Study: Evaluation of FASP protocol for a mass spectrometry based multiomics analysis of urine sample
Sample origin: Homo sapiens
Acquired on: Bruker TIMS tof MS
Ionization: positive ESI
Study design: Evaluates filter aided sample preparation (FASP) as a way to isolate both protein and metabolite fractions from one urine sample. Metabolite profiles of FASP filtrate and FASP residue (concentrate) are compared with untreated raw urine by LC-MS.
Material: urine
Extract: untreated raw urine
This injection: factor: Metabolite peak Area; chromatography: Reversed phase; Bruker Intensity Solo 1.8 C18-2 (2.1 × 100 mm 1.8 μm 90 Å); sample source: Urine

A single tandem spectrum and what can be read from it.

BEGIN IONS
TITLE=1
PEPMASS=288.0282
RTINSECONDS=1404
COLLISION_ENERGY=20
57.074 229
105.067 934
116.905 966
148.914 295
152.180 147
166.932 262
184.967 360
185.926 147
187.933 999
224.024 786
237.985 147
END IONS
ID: Reads as inorganic or metal-containing ion. (p = 0.65) The spectrum may be mixed.
